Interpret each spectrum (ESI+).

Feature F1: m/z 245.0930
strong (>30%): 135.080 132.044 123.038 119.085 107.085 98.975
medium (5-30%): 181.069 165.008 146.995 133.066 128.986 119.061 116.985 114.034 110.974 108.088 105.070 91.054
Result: Fragments with one fitting formula: 119.085 C9H11+, 119.061 C7H7N2+, 107.085 C8H11+, 105.070 C8H9+, 91.054 C7H7+. Commonly read as 91.054 (benzyl or tropylium), though other structures fit. Candidate ion formulas, none certain: C13H13N2O3+, score 0.13. It comes off at 5.7 min.

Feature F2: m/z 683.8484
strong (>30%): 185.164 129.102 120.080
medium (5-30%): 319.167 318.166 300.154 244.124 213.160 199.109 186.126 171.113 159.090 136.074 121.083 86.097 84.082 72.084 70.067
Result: Fragments with one fitting formula: 120.080 C8H10N+. Commonly read as 120.080 (phenylalanine immonium), though other structures fit. It comes off at 4.1 min.

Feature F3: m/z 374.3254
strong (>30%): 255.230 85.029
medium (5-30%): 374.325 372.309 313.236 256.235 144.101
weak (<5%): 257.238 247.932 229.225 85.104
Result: Tentatively bis(2-hydroxyethyl)-methyl-(2-tetradecanoyloxyethyl)azanium, CCCCCCCCCCCCCC(=O)OCC[N+](C)(CCO)CCO or a related isomer (C21H44NO4, [M]+). This scan alone may not settle the call. (p = 0.53). It comes off at 6.1 min.
Candidates for C21H44NO4 [M]+, with the chance of each: bis(2-hydroxyethyl)-methyl-(2-tetradecanoyloxyethyl)azanium, CCCCCCCCCCCCCC(=O)OCC[N+](C)(CCO)CCO (53%) | something else (47%)

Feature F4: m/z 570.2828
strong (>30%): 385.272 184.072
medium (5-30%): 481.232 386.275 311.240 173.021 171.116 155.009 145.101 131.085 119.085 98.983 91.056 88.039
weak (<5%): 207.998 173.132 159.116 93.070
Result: Probably LPS 22:6, C28H44NO9P, as [M+H]+. (p = 0.82). It comes off at 6.2 min.

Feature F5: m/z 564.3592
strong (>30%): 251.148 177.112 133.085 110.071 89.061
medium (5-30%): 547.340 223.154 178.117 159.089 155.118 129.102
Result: [M+NH4]+ of C24H50O13, probably dodecaethylene glycol, OCCOCCOCCOCCOCCOCCOCCOCCOCCOCCOCCOCCO. (p = 0.77). It comes off at 3.3 min.
Candidates for C24H50O13 [M+NH4]+, with the chance of each: dodecaethylene glycol, OCCOCCOCCOCCOCCOCCOCCOCCOCCOCCOCCOCCO (77%) | something else (23%)

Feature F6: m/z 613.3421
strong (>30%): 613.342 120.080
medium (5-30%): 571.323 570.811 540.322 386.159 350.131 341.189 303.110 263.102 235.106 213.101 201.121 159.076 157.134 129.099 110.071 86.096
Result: Fragments with one fitting formula: 157.134 C8H17N2O+, 120.080 C8H10N+, 110.071 C5H8N3+, 86.096 C5H12N+. Commonly read as 120.080 (phenylalanine immonium), 110.071 (histidine immonium), 86.096 (leucine or isoleucine immonium), though other structures fit. It comes off at 3.4 min.

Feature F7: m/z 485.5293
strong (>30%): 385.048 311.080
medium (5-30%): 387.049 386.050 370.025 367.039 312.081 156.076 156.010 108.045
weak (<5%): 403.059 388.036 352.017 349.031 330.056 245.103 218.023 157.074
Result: Reads as inorganic or metal-containing ion. This scan alone may not settle the call. (p = 0.78). It comes off at 3.8 min.

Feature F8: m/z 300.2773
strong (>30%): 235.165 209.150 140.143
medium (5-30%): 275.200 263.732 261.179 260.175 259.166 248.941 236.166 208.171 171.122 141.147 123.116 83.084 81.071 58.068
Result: Fragments with one fitting formula: 83.084 C6H11+. It comes off at 4.0 min.

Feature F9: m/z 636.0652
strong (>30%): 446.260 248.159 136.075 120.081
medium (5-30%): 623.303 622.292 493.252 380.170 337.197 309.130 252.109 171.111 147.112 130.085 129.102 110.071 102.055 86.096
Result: Fragments with one fitting formula: 147.112 C6H15N2O2+, 129.102 C6H13N2O+, 120.081 C8H10N+, 110.071 C5H8N3+, 102.055 C4H8NO2+, 86.096 C5H12N+. Commonly read as 120.081 (phenylalanine immonium), 110.071 (histidine immonium), 86.096 (leucine or isoleucine immonium), though other structures fit. It comes off at 4.0 min.

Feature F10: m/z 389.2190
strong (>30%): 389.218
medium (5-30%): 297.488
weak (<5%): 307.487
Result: Best ion formula, uncertain: C23H30N2NaO2+. This scan alone may not settle the call. It comes off at 5.4 min.

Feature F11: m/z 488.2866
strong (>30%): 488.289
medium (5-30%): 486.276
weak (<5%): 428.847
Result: Best ion formula, uncertain: C28H39N3NaO3+. This scan alone may not settle the call. It comes off at 5.0 min.

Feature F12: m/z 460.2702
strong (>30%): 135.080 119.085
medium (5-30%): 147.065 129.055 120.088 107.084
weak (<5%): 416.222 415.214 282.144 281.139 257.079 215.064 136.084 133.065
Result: Fragments with one fitting formula: 135.080 C9H11O+, 119.085 C9H11+. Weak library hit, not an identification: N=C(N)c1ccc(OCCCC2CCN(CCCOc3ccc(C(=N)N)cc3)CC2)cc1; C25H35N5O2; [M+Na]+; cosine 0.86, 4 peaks. It comes off at 5.7 min.

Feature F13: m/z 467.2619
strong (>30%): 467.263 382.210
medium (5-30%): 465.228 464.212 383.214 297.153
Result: Best ion formula, uncertain: C24H36N4NaO4+. (p = 0.56). It comes off at 3.3 min.
Candidates for C24H36N4O4 [M+Na]+, with the chance of each: CCCNC(=O)N(C)CC1Oc2ncc(C3=CCCC3)cc2C(=O)N(C(C)CO)CC1C (7%) | CC(C)NC(=O)N1CCC(CC(=O)O)C(CCN2CC3CC(C2)c2cccc(=O)n2C3)C1 (4%) | something else (89%)

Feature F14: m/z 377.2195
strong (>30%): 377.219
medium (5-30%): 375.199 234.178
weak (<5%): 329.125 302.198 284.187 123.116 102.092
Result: Best ion formula, uncertain: C22H30N2NaO2+. This scan alone may not settle the call. It comes off at 5.0 min.

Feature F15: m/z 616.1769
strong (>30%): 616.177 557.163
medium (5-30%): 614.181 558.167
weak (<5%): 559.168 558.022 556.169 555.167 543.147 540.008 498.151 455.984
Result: Candidate ion formulas, none certain: C28H30N3O13+, score 0.12. It comes off at 5.8 min.

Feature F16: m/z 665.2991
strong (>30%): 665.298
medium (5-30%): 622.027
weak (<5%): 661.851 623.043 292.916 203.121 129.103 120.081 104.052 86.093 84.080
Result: Fragments with one fitting formula: 129.103 C6H13N2O+, 120.081 C8H10N+, 84.080 C5H10N+. Commonly read as 120.081 (phenylalanine immonium), 84.080 (lysine or pipecolate immonium), though other structures fit. It comes off at 4.0 min.

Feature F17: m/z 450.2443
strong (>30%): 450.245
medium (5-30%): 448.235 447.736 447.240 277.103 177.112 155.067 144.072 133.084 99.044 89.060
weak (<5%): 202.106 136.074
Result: Fragments with one fitting formula: 99.044 C5H7O2+, 89.060 C4H9O2+. Commonly read as 89.060 (polyethylene glycol unit), though other structures fit. It comes off at 3.7 min.

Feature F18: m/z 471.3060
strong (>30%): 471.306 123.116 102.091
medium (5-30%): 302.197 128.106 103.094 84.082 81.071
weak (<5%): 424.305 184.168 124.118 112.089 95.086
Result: Likely formula C24H42N2O7 ([M+H]+, ion C24H43N2O7+). (p = 0.80). It comes off at 4.6 min.

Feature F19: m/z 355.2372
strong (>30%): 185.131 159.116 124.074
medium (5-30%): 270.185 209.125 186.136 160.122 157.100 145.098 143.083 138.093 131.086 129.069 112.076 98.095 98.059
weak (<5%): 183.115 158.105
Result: Best ion formula, uncertain: C22H31N2O2+. (p = 0.77). It comes off at 5.1 min.

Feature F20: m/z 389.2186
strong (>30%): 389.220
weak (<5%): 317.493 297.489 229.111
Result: Best ion formula, uncertain: C23H30N2NaO2+. This scan alone may not settle the call. It comes off at 5.4 min.

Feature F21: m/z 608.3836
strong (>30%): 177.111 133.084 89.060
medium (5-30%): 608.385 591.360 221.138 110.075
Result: The ion is C26H58NO14+. Class: Organooxygen compounds. (p = 1.00). It comes off at 3.4 min.

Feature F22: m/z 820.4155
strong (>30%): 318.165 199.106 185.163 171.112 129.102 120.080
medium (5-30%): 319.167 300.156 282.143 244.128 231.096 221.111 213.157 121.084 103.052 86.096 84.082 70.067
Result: Fragments with one fitting formula: 129.102 C6H13N2O+, 120.080 C8H10N+, 86.096 C5H12N+. Commonly read as 120.080 (phenylalanine immonium), though other structures fit. It comes off at 4.1 min.

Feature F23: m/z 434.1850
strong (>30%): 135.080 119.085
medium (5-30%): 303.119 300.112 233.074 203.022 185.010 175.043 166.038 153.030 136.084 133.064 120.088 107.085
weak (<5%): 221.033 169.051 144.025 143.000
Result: Fragments with one fitting formula: 119.085 C9H11+, 107.085 C8H11+. It comes off at 5.7 min.

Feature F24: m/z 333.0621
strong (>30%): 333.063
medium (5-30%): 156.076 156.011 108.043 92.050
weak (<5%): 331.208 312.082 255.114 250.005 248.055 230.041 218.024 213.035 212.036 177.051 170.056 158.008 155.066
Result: Likely Sulfadimethoxine, COc1cc(NS(=O)(=O)c2ccc(N)cc2)nc(OC)n1 or a close isomer (C12H14N4O4S, [M+Na]+). (p = 0.73). It comes off at 3.9 min.
Candidates for C12H14N4O4S [M+Na]+, with the chance of each: Sulfadimethoxine, COc1cc(NS(=O)(=O)c2ccc(N)cc2)nc(OC)n1 (35%) | sulphamoprine, COc1cc(OC)nc(NS(=O)(=O)c2ccc(N)cc2)n1 (4%) | something else (61%)

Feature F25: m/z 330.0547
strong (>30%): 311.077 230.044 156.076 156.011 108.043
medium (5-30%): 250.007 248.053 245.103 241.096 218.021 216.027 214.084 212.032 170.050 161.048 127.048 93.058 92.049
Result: Fragments with one fitting formula: 156.076 C6H10N3O2+, 92.049 C6H6N+. It comes off at 3.9 min.

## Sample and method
Species: Mus musculus
Instrument: impact
Preparation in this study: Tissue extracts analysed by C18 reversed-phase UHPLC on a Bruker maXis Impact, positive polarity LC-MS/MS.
Method: C18 RP-UHPLC positive maXis Impact
Treatment: Candida colonization
Material: cervix
